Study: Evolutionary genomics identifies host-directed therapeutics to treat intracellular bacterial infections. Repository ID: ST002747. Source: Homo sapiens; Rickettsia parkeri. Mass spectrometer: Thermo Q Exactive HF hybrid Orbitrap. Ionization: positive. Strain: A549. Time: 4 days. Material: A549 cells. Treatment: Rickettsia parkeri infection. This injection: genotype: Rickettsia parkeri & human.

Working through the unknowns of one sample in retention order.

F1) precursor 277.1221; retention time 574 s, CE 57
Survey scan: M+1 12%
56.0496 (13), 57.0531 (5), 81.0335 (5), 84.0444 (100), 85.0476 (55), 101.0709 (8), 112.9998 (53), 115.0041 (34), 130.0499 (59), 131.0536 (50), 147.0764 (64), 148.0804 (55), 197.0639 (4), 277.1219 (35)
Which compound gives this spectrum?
The ion is C10H18N3O6+. The selected precursor is its M+1 isotope peak.

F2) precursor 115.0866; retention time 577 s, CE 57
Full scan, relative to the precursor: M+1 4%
70.0652 (100, C4H8N+ loss of CH3NO), 97.0760 (5, C5H9N2+ loss of H2O), 115.0866 (15, C5H11N2O+ precursor)
Annotation?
The ion is C5H11N2O+. Likely class: Carboxylic acids and derivatives.
Possible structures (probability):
Ornithine, NCCCC(N)C(=O)O as [M+H-H2O]+ (0.30)
prolinamide, NC(=O)C1CCCN1 as [M+H]+ (0.05)
other (0.65)

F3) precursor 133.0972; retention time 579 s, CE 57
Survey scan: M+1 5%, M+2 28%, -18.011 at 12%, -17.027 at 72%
70.0652 (100, C4H8N+ loss of CH5NO2), 90.0550 (4), 91.0584 (9), 115.0865 (4, C5H11N2O+ loss of H2O), 116.0707 (21, C5H10NO2+ loss of NH3)
What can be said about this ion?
Likely Ornithine, NCCCC(N)C(=O)O (C5H12N2O2, [M+H]+). Likely class: Carboxylic acids and derivatives.
Possible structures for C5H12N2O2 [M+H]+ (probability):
Ornithine, NCCCC(N)C(=O)O (0.82)
other (0.18)

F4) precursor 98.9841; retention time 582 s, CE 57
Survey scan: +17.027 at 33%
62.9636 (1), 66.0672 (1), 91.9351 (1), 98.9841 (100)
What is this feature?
Tentative composition H4O4P+. May be an in-source fragment.

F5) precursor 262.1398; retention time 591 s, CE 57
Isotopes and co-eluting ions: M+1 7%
56.0497 (10, C3H6N+), 60.0447 (5, C2H6NO+), 60.0559 (6), 70.0653 (37, C4H8N+ loss of C6H12N2O5), 84.0809 (100, C5H10N+ loss of C5H10N2O5), 88.0394 (4), 112.0872 (4), 116.0707 (4), 129.1026 (8, C6H13N2O+ loss of C4H7NO4), 130.0864 (5, C6H12NO2+ loss of C4H8N2O3), 139.0870 (4), 147.1130 (3), 175.1190 (4), 245.1130 (8, C10H17N2O5+ loss of NH3)
What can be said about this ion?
Tentatively Alpha-Aspartyl-lysine, NCCCCC(NC(=O)C(N)CC(=O)O)C(=O)O or a related isomer (C10H19N3O5, [M+H]+). Likely class: Carboxylic acids and derivatives.

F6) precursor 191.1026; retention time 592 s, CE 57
55.0546 (21, C4H7+ loss of C3H8N2O4), 55.9818 (7), 73.0286 (13, C3H5O2+ loss of C4H10N2O2), 82.0650 (40, C5H8N+ loss of C2H7NO4), 84.0808 (11, C5H10N+ loss of C2H5NO4), 128.0707 (100, C6H10NO2+ loss of CH5NO2), 173.0930 (10, C7H13N2O3+ loss of H2O), 191.1032 (17, C7H15N2O4+ precursor)
What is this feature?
Tentatively 2,6-diaminopimelic acid, NC(CCCC(N)C(=O)O)C(=O)O (C7H14N2O4, [M+H]+). Likely class: Carboxylic acids and derivatives.
Possible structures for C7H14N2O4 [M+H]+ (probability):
2,6-diaminopimelic acid, NC(CCCC(N)C(=O)O)C(=O)O (0.58)
other (0.42)

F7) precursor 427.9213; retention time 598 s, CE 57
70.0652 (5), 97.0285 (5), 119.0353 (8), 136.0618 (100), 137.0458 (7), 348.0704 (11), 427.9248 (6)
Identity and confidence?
Fragments with one fitting formula: 137.0458 C5H5N4O+, 136.0618 C5H6N5+, 119.0353 C5H3N4+, 97.0285 C5H5O2+. Possible markers: 136.0618 (protonated adenine). The spectrum may be mixed.

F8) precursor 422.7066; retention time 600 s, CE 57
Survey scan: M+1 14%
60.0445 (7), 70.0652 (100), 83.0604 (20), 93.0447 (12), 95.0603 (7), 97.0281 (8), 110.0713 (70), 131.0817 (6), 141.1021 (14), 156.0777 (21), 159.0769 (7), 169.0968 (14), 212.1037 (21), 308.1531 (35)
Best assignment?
Fragments with one fitting formula: 169.0968 C8H13N2O2+, 159.0769 C6H11N2O3+, 141.1021 C7H13N2O+, 131.0817 C5H11N2O2+, 110.0713 C5H8N3+, 97.0281 C5H5O2+, 95.0603 C5H7N2+, 93.0447 C5H5N2+, 83.0604 C4H7N2+, 70.0652 C4H8N+, 60.0445 C2H6NO+. Possible markers: 110.0713 (histidine immonium), 70.0652 (proline immonium).

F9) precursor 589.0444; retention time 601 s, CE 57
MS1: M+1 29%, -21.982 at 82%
86.9446 (5), 87.0112 (4), 97.0283 (10, C5H5O2+), 119.0103 (7, C5H4NaO2+), 120.9657 (5), 200.9329 (25), 217.8549 (12), 249.0468 (6), 304.2017 (4), 323.3691 (4), 329.0146 (5), 426.9915 (100, C9H14N2NaO12P2+ loss of C6H10O5)
What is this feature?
Tentatively Uridine diphosphate glucose, O=c1nc(O)ccn1C1OC(COP(=O)(O)OP(=O)(O)OC2OC(CO)C(O)C(O)C2O)C(O)C1O or a related isomer (C15H24N2O17P2, [M+Na]+). Likely class: Pyrimidine nucleotides.
Possible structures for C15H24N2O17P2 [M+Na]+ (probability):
Uridine diphosphate glucose, O=c1nc(O)ccn1C1OC(COP(=O)(O)OP(=O)(O)OC2OC(CO)C(O)C(O)C2O)C(O)C1O (0.55)
O=c1ccn(C2OC(COP(=O)(O)OP(=O)(O)OC3OC(C(O)CO)C(O)C3O)C(O)C2O)c(=O)[nH]1 (0.05)
O=CC(O)C(O)C(O)C(CO)OP(=O)(OCC1OC(n2ccc(=O)[nH]c2=O)C(O)C1O)OP(=O)(O)O (0.03)
other (0.37)

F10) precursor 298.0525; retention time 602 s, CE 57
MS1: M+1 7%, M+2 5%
55.0182 (24, C3H3O+), 76.0216 (20, C2H6NS+), 81.0449 (18, C4H5N2+), 85.0397 (52, C3H5N2O+), 121.0760 (24, C7H9N2+ loss of CH7NO5S2), 122.0272 (31, C3H8NO2S+ loss of C5H8N2O3S), 130.0499 (49, C5H8NO3+ loss of C3H8N2O2S2), 131.0452 (32, C4H7N2O3+ loss of C4H9NO2S2), 166.0975 (24), 177.0329 (86, C5H9N2O3S+ loss of C3H7NO2S), 193.1088 (66), 235.0209 (22, C7H11N2O3S2+ loss of CH5NO2), 239.1136 (97), 298.0523 (100, C8H16N3O5S2+ precursor)
Annotation?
The ion is C8H16N3O5S2+. Likely class: Carboxylic acids and derivatives.

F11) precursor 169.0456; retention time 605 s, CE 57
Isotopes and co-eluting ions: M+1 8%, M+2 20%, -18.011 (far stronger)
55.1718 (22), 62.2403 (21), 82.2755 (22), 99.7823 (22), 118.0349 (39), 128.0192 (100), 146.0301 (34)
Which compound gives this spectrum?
Probably not a sample metabolite as such: magnesium adduct ion, MgC5H9N2O3+.

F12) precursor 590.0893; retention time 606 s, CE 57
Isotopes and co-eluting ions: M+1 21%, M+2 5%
110.0348 (8, C4H4N3O+), 128.0455 (5, C4H6N3O2+), 135.0300 (8, C5H3N4O+), 152.0566 (100, C5H6N5O+), 153.0407 (21, C5H5N4O2+), 444.0317 (28, C10H16N5O11P2+ loss of C6H10O4), 445.9916 (5)
Annotation?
Tentatively GDP-L-fucose, CC1OC(OP(=O)(O)OP(=O)(O)OCC2OC(n3cnc4c(=O)[nH]c(N)nc43)C(O)C2O)C(O)C(O)C1O or a related isomer (C16H25N5O15P2, [M+H]+). Likely class: Purine nucleotides.
Possible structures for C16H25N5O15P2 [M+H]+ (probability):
GDP-L-fucose, CC1OC(OP(=O)(O)OP(=O)(O)OCC2OC(n3cnc4c(=O)[nH]c(N)nc43)C(O)C2O)C(O)C(O)C1O (0.64)
CC(OP(=O)(OCC1OC(n2cnc3c(=O)[nH]c(N)nc32)C(O)C1O)OP(=O)(O)O)C(O)C(O)C(O)C=O (0.05)
other (0.31)

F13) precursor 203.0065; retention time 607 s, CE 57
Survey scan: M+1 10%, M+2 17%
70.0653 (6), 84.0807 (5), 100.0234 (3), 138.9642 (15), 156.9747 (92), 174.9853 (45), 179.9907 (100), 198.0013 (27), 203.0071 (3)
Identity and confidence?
Not annotated.

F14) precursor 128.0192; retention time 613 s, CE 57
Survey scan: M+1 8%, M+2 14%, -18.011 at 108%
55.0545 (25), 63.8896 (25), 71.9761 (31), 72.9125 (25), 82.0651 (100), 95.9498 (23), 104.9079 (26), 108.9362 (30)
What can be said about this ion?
Reads as inorganic or metal-containing ion.

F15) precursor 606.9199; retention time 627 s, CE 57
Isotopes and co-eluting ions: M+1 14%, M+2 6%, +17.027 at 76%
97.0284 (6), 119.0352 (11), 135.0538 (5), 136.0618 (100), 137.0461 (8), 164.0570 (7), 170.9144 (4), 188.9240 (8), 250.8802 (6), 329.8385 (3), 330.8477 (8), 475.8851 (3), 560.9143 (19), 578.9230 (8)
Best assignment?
Precursor loses CH2O2 to 560.9143. Fragments with one fitting formula: 164.0570 C6H6N5O+, 137.0461 C5H5N4O+, 136.0618 C5H6N5+, 119.0352 C5H3N4+, 97.0284 C5H5O2+. Possible markers: 136.0618 (protonated adenine).

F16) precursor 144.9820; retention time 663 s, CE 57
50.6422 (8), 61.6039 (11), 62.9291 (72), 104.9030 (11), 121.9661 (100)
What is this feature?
Reads as inorganic or metal-containing ion. This scan alone may not settle the call.

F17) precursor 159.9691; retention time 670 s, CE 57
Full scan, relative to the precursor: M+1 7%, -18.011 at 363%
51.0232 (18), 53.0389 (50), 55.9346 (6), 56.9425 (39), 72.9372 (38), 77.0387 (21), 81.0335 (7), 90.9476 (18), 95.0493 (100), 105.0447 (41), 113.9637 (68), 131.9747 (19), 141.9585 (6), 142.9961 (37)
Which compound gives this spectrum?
Probably not a sample metabolite as such: iron adduct ion, FeC3H6NO3+.

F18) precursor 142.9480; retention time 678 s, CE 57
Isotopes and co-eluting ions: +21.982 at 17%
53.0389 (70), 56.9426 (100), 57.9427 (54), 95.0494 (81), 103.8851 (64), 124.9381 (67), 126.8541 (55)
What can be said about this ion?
Reads as inorganic or metal-containing ion.
